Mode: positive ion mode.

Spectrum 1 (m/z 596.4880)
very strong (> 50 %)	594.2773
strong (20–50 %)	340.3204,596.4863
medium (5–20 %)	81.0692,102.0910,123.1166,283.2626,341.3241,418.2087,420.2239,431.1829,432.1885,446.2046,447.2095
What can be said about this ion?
Small ions: 123.1166 C9H15+, 81.0692 C6H9+. Retention time: 19.5 min.

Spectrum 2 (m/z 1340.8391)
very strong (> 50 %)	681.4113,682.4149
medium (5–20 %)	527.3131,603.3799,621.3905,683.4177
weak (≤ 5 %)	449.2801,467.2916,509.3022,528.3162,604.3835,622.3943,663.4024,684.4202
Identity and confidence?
Tentative composition C84H116NaO12+. The selected precursor is its M+1 isotope peak. Retention time: 19.7 min.

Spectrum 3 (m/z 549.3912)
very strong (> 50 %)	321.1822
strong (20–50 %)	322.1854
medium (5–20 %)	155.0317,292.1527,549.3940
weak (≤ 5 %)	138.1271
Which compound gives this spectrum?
Likely formula C34H54O4 ([M+Na]+, ion C34H54NaO4+). Retention time: 22.1 min.
Chance of each structure for C34H54O4 [M+Na]+: CCCCCCCCCCCCCC(=O)OC12CC(C)C3C4C=C(C)C(=O)C4CC(CO)=CC3C1C2(C)C (0.12) | CCCCCCCCCCCCCC(=O)OCC(C)C1=C2C3=CC=C(C=O)CC(O)C3(C)CCC2(C)CC1 (in silico) (0.07) | other (0.81)
Assigned peaks: 549.3940 C34H54NaO4+ (precursor) | 321.1822 C20H26NaO2+ | 155.0317 C5H8NaO4+

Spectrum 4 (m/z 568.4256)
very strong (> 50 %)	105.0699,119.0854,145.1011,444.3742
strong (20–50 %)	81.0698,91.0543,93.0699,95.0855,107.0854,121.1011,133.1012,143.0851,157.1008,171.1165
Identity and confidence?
Small ions: 171.1165 C13H15+, 157.1008 C12H13+, 145.1011 C11H13+, 143.0851 C11H11+, 133.1012 C10H13+, 121.1011 C9H13+, 119.0854 C9H11+, 107.0854 C8H11+, 105.0699 C8H9+, 95.0855 C7H11+, 93.0699 C7H9+, 91.0543 C7H7+, 81.0698 C6H9+. Commonly read as 91.0543 (benzyl or tropylium), though other structures fit. Ranked ion formulas (unconfirmed): C38H54N3O+ (score 0.09, explains 100%). Retention time: 24.2 min.

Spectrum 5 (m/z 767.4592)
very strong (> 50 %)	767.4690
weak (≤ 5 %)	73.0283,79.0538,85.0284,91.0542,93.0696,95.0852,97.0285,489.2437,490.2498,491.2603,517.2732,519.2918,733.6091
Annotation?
Small ions: 97.0285 C5H5O2+, 95.0852 C7H11+, 93.0696 C7H9+, 91.0542 C7H7+, 85.0284 C4H5O2+, 79.0538 C6H7+, 73.0283 C3H5O2+. Commonly read as 91.0542 (benzyl or tropylium), though other structures fit. Retention time: 20.7 min.

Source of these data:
Organism: Pseudo-nitzschia multistriata
MS platform: Bruker Daltonics maXis series
Study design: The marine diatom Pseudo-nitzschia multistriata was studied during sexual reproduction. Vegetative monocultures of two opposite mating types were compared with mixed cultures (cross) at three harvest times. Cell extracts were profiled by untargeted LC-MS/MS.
Medium: artificial sea water
Material: cell pellet endo-metabolites
Study: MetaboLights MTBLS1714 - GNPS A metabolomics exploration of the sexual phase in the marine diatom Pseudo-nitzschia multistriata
